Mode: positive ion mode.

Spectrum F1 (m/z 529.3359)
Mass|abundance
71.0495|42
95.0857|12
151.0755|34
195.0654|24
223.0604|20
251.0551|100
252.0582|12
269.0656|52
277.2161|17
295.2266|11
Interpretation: Fragments with one fitting formula: 95.0857 C7H11+. It comes off at 321 s.

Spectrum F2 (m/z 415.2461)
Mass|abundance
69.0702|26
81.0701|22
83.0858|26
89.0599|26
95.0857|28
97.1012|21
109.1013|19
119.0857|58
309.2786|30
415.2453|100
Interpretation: Fragments with one fitting formula: 119.0857 C9H11+, 109.1013 C8H13+, 97.1012 C7H13+, 95.0857 C7H11+, 89.0599 C4H9O2+, 83.0858 C6H11+, 81.0701 C6H9+, 69.0702 C5H9+. Often a marker: 89.0599 (polyethylene glycol unit); isomers are possible. It comes off at 321 s.

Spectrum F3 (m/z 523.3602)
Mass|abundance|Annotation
57.0705|7|C4H9+
71.0859|8|C5H11+
81.0702|4|C6H9+
85.1014|4|C6H13+
89.0599|6|
95.0857|4|C7H11+
211.0943|42|C9H16NaO4+
267.1203|5|C12H20NaO5+
313.2733|13|C19H37O3+
523.3600|100|C28H52NaO7+ precursor
Interpretation: Tentative composition C28H52NaO7+. It comes off at 319 s.

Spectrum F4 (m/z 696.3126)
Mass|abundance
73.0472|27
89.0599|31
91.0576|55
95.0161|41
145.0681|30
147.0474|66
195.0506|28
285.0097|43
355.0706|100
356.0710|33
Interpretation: Fragments with one fitting formula: 89.0599 C4H9O2+. Often a marker: 89.0599 (polyethylene glycol unit); isomers are possible. It comes off at 314 s.

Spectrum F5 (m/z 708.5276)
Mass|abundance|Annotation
60.0450|41|C2H6NO+
71.0859|19|C5H11+
89.0599|27|C4H9O2+
126.0916|100|C7H12NO+
127.0757|25|C7H11O2+
162.1127|27|C7H16NO3+
510.4536|33|C29H61NNaO4+
528.4636|69|
529.4681|19|
546.4744|22|C31H64NO6+
Interpretation: Tentative composition C35H75NNaO11+. This ion alone may not settle the call. It comes off at 314 s.

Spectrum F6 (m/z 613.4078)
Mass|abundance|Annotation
57.0704|12|C4H9+
59.0497|11|C3H7O+
71.0860|15|C5H11+
87.0443|18|C4H7O2+
89.0599|33|
95.0856|12|C7H11+
133.0861|19|
138.0551|37|
264.2685|28|
613.4086|100|C35H58NaO7+ precursor
Interpretation: C35H58NaO7+; most likely C35H58O7 as [M+Na]+. No structure assigned. This ion alone may not settle the call. It comes off at 315 s.

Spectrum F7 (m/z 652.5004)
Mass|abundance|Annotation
69.0703|3|
81.0701|2|
83.0858|2|
89.0599|15|
95.0856|2|
97.1014|2|
133.0861|8|
177.1125|2|
309.2784|100|C20H37O2+
310.2818|20|
Interpretation: [M+NH4]+ of C34H66O10; a weak lead is CCCCCCCCC=CCCCCCCCC(=O)OCCOCCOCCOCCOCCOCCOCCOCCO or something close to it. Likely class: Fatty Acyls. It comes off at 319 s.
Chance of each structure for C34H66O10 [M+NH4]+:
59% CCCCCCCCC=CCCCCCCCC(=O)OCCOCCOCCOCCOCCOCCOCCOCCO
41% none of these

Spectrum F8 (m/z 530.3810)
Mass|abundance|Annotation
81.0702|74|C6H9+
83.0858|58|C6H11+
95.0857|83|C7H11+
109.1013|86|C8H13+
173.1177|100|C9H17O3+
191.1795|96|C14H23+
227.1281|64|C12H19O4+
251.0553|65|
277.2160|86|C18H29O2+
295.2261|60|C18H31O3+
Interpretation: C32H52NO5+; most likely C32H48O5 as [M+NH4]+. No structure assigned. A better scan would help confirm this. It comes off at 317 s.

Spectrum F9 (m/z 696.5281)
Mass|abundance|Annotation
69.0703|3|
81.0702|3|
83.0858|3|
89.0599|21|C4H9O2+
95.0857|3|
97.1013|2|
133.0861|12|C6H13O3+
177.1125|3|
309.2786|100|C20H37O2+
310.2819|19|
Interpretation: [M+NH4]+ of C36H70O11; a weak lead is CCCCCCCCC=CCCCCCCCC(=O)OCCOCCOCCOCCOCCOCCOCCOCCOCCO or something close to it. Likely class: Fatty Acyls. It comes off at 318 s.
Chance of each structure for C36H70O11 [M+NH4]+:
65% CCCCCCCCC=CCCCCCCCC(=O)OCCOCCOCCOCCOCCOCCOCCOCCOCCO
35% none of these

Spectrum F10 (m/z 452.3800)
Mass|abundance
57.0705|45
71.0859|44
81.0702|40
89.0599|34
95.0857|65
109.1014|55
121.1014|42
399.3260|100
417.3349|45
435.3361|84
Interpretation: Fragments with one fitting formula: 121.1014 C9H13+, 109.1014 C8H13+, 95.0857 C7H11+, 89.0599 C4H9O2+, 81.0702 C6H9+, 71.0859 C5H11+, 57.0705 C4H9+. Often a marker: 89.0599 (polyethylene glycol unit); isomers are possible. It comes off at 320 s.

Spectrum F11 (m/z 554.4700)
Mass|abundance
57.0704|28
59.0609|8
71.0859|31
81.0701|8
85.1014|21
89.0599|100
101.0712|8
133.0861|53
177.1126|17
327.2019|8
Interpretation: Fragments with one fitting formula: 101.0712 C4H9N2O+, 89.0599 C4H9O2+, 85.1014 C6H13+, 81.0701 C6H9+, 71.0859 C5H11+, 59.0609 C2H7N2+, 57.0704 C4H9+. Often a marker: 89.0599 (polyethylene glycol unit); isomers are possible. It comes off at 319 s.

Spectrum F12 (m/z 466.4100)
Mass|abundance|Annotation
57.0704|24|C4H9+
71.0859|27|C5H11+
83.0857|6|C6H11+
85.1014|20|C6H13+
89.0599|100|
97.1013|6|C7H13+
133.0861|51|
177.1124|10|
239.1491|25|C10H23O6+
449.3851|15|C25H53O6+ (NH3 lost)
Interpretation: [M+NH4]+ of C25H52O6; a weak lead is CCCCCCCCCCCCCCCOCCOCCOCCOCCOCCO or something close to it. Likely class: Organooxygen compounds. It comes off at 321 s.
Chance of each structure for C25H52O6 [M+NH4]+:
55% CCCCCCCCCCCCCCCOCCOCCOCCOCCOCCO
45% none of these

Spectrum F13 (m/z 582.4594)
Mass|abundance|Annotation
57.0704|4|
71.0859|3|
81.0702|2|
85.1014|2|
87.0442|2|
89.0599|11|C4H9O2+
95.0857|2|
133.0860|7|C6H13O3+
283.2630|100|C18H35O2+
284.2665|18|
Interpretation: Likely CCCCCCCCCCCCCCCC(=O)OCCOCCOCCOCCOCCOCCOCCO or a close isomer (C30H60O9, [M+NH4]+). It comes off at 316 s.
Chance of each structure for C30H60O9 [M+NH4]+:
71% CCCCCCCCCCCCCCCC(=O)OCCOCCOCCOCCOCCOCCOCCO
29% none of these

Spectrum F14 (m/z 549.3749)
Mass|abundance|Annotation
57.0704|13|C4H9+
59.0497|11|C3H7O+
71.0859|14|C5H11+
87.0442|21|C4H7O2+
89.0599|27|
133.0862|15|
157.1226|11|C9H17O2+
211.0944|11|C9H16NaO4+
365.3424|9|C24H45O2+
549.3760|100|C30H54NaO7+ precursor
Interpretation: Tentative composition C30H54NaO7+. It comes off at 322 s.

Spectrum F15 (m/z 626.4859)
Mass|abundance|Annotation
57.0704|4|
69.0703|2|
71.0859|3|
81.0702|3|
83.0858|2|
89.0599|14|C4H9O2+
95.0857|3|
133.0861|8|C6H13O3+
283.2630|100|C18H35O2+
284.2665|18|
Interpretation: Likely CCCCCCCCCCCCCCCC(=O)OCCOCCOCCOCCOCCOCCOCCOCCO or a close isomer (C32H64O10, [M+NH4]+). Likely class: Fatty Acyls. It comes off at 315 s.
Chance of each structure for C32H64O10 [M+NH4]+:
78% CCCCCCCCCCCCCCCC(=O)OCCOCCOCCOCCOCCOCCOCCOCCO
22% none of these

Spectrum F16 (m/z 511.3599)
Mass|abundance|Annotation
57.0704|6|C4H9+
59.0497|4|C3H7O+
71.0859|5|C5H11+
85.1013|3|C6H13+
89.0599|17|
133.0861|10|
177.1127|3|
283.1751|4|C12H27O7+
471.3450|22|
511.3607|100|C27H52NaO7+ precursor
Interpretation: Tentative composition C27H52NaO7+. This ion alone may not settle the call. It comes off at 318 s.

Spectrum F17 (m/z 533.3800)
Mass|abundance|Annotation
57.0704|10|C4H9+
69.0705|8|C5H9+
71.0858|10|C5H11+
81.0702|12|C6H9+
83.0858|7|C6H11+
95.0857|12|C7H11+
309.2784|50|
333.2040|7|C18H30NaO4+
493.3326|11|
533.3829|100|C30H54NaO6+ precursor
Interpretation: Tentative composition C30H54NaO6+. The call may need more than this one scan. It comes off at 317 s.

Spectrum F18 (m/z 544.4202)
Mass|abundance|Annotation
81.0702|48|C6H9+
95.0493|58|C6H7O+
97.1013|52|C7H13+
109.0649|44|C7H9O+
125.0962|53|C8H13O+
189.1124|51|C9H17O4+
207.1019|70|C12H15O3+
227.1283|100|C12H19O4+
245.1386|66|C12H21O5+
339.2898|56|C21H39O3+
Interpretation: Tentative composition C30H58NO7+. It comes off at 322 s.

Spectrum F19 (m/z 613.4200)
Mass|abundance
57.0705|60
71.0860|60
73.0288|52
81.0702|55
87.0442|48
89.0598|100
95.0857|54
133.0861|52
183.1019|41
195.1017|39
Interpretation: Fragments with one fitting formula: 95.0857 C7H11+, 89.0598 C4H9O2+, 87.0442 C4H7O2+, 81.0702 C6H9+, 73.0288 C3H5O2+, 71.0860 C5H11+, 57.0705 C4H9+. Often a marker: 89.0598 (polyethylene glycol unit); isomers are possible. It comes off at 320 s.

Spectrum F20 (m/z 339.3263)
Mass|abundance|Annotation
57.0704|100|C4H9+
69.0703|64|C5H9+
71.0859|84|C5H11+
81.0702|49|C6H9+
83.0858|59|C6H11+
85.1014|56|C6H13+
95.0857|51|C7H11+
97.1013|55|C7H13+
109.1013|39|C8H13+
135.1170|38|C10H15+
Interpretation: [M+H-H2O]+ of C22H44O3; a weak lead is 8-hydroxydocosanoic acid, CCCCCCCCCCCCCCC(O)CCCCCCC(=O)O or something close to it. Likely class: Fatty Acyls. It comes off at 317 s.

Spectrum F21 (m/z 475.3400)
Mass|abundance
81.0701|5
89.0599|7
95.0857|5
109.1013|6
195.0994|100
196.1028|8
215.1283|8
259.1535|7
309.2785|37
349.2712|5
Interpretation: Tentative composition C29H47O5+. Some main peaks are unassigned, so the spectrum may be mixed. It comes off at 320 s.

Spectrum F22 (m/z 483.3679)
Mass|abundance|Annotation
57.0704|53|C4H9+
71.0860|53|C5H11+
83.0858|32|C6H11+
85.1014|33|C6H13+
89.0598|59|
95.0857|30|C7H11+
97.1013|47|C7H13+
125.0962|42|C8H13O+
189.1122|32|C9H17O4+
483.3686|100|C28H51O6+ precursor
Interpretation: Tentative composition C28H51O6+. Possibly formed in the source. It comes off at 322 s.

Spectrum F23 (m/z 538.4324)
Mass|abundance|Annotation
57.0704|4|C4H9+
71.0859|4|C5H11+
87.0442|4|
89.0599|10|
104.1071|14|
133.0862|5|
282.2787|6|C18H36NO+
283.2629|100|C18H35O2+
284.2664|18|
465.3199|6|
Interpretation: [M+NH4]+ of C28H56O8; a weak lead is CCCCCCCCCCCCCCCC(=O)OCCOCCOCCOCCOCCOCCO or something close to it. It comes off at 318 s.
Chance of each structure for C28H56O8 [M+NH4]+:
59% CCCCCCCCCCCCCCCC(=O)OCCOCCOCCOCCOCCOCCO
41% none of these

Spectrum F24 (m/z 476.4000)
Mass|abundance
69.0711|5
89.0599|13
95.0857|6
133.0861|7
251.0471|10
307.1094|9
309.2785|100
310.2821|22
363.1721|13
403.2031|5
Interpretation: Fragments with one fitting formula: 95.0857 C7H11+, 89.0599 C4H9O2+, 69.0711 C5H9+. It comes off at 323 s.

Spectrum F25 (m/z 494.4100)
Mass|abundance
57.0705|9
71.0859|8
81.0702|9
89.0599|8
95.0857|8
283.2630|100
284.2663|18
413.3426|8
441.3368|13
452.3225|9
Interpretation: Fragments with one fitting formula: 95.0857 C7H11+, 89.0599 C4H9O2+, 81.0702 C6H9+, 71.0859 C5H11+, 57.0705 C4H9+. It comes off at 319 s.

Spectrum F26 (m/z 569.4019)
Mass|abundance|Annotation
57.0705|18|C4H9+
60.0449|17|
71.0860|15|C5H11+
73.0288|18|C3H5O2+
81.0702|11|C6H9+
85.1015|12|C6H13+
89.0599|42|
95.0857|12|C7H11+
133.0862|20|
569.4031|100|C30H58NaO8+ precursor
Interpretation: C30H58NaO8+; most likely C30H58O8 as [M+Na]+. No structure assigned. This ion alone may not settle the call. It comes off at 321 s.

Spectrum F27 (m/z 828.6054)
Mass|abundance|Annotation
69.0704|4|
83.0858|4|
87.0441|5|C4H7O2+
89.0599|31|C4H9O2+
95.0857|5|C7H11+
133.0861|19|C6H13O3+
177.1125|4|C8H17O4+
184.0735|19|C9H12O4+•
309.2784|100|C20H37O2+
310.2817|19|
Interpretation: [M+NH4]+ of C42H82O14; a weak lead is CCCCCCCCC=CCCCCCCCC(=O)OCCOCCOCCOCCOCCOCCOCCOCCOCCOCCOCCOCCO or something close to it. It comes off at 316 s.
Chance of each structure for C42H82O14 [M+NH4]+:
68% CCCCCCCCC=CCCCCCCCC(=O)OCCOCCOCCOCCOCCOCCOCCOCCOCCOCCOCCOCCO
32% none of these

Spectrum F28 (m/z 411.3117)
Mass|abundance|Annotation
81.0701|13|C6H9+
95.0857|17|C7H11+
107.0856|10|C8H11+
109.1013|14|C8H13+
121.1013|14|C9H13+
133.1012|10|C10H13+
135.1170|9|C10H15+
149.0599|23|C9H9O2+
227.2007|20|C14H27O2+
411.3093|100|C24H43O5+ precursor
Interpretation: Tentative composition C24H43O5+. A better scan would help confirm this. It comes off at 319 s.
Chance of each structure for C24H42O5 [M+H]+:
10% CC(CCC(=O)O)C1CCCC2C(O)CC3CC(O)CCC3(C)C2CCC1(C)O
8% CC(C(=O)O)C1CCC(C)(CCC2(C)C(C)CCC3C(C)(C)CCCC32O)OO1
82% none of these

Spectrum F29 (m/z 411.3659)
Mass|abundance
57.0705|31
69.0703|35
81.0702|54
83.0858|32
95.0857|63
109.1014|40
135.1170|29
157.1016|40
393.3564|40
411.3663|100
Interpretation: Formula candidates: C26H51OS+ (100% of fragment height). Under C26H51OS+: assigned ions: 393.3564 C26H49S+, 135.1170 C10H15+, 109.1014 C8H13+, 95.0857 C7H11+, 83.0858 C6H11+, 81.0702 C6H9+, 69.0703 C5H9+, 57.0705 C4H9+. Losses from the precursor: H2O to 393.3564. It comes off at 314 s.

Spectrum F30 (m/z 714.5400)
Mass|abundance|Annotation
57.0704|21|C4H9+
71.0858|15|C5H11+
81.0703|11|C6H9+
87.0442|13|C4H7O2+
89.0599|51|C4H9O2+
95.0857|11|C7H11+
133.0863|33|C6H13O3+
177.1125|11|C8H17O4+
283.2631|100|C18H35O2+
284.2661|12|
Interpretation: [M+NH4]+ of C36H72O12; a weak lead is CCCCCCCCCCCCCCCC(=O)OCCOCCOCCOCCOCCOCCOCCOCCOCCOCCO or something close to it. Likely class: Fatty Acyls. It comes off at 314 s.
Chance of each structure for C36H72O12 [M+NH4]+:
60% CCCCCCCCCCCCCCCC(=O)OCCOCCOCCOCCOCCOCCOCCOCCOCCOCCO
40% none of these

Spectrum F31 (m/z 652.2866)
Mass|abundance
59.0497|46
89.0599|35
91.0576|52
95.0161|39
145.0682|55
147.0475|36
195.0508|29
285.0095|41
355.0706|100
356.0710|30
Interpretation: Fragments with one fitting formula: 89.0599 C4H9O2+, 59.0497 C3H7O+. Often a marker: 89.0599 (polyethylene glycol unit); isomers are possible. It comes off at 315 s.

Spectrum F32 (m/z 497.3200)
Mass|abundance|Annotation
57.0704|8|C4H9+
69.0703|7|C5H9+
71.0860|7|C5H11+
83.0857|7|C6H11+
97.1014|9|C7H13+
98.9843|41|H4O4P+
155.0106|100|C3H8O5P+
173.0212|16|C3H10O6P+
229.0475|15|C6H14O7P+
457.3284|8|
Interpretation: Tentatively the lipid LPG O-18:1 (C24H49O8P, [M+H]+). A better scan would help confirm this. It comes off at 321 s.

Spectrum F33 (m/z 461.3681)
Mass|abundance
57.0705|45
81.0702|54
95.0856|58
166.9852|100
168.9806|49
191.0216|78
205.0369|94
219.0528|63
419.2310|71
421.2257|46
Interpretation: Fragments with one fitting formula: 95.0856 C7H11+, 81.0702 C6H9+, 57.0705 C4H9+. It comes off at 316 s.

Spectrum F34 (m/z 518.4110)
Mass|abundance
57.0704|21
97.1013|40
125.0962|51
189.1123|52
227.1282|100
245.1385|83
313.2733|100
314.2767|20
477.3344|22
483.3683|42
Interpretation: Fragments with one fitting formula: 97.1013 C7H13+, 57.0704 C4H9+. It comes off at 320 s.

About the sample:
Species: Homo sapiens
Acquired on: Q Exactive
Study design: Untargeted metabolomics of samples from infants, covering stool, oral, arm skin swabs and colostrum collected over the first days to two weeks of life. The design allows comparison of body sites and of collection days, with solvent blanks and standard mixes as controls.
Sample: material: feces; time: day 4; method: C18 reverse phase, positive ESI, Q Exactive; extract: ethanol-water (9:1)
Repository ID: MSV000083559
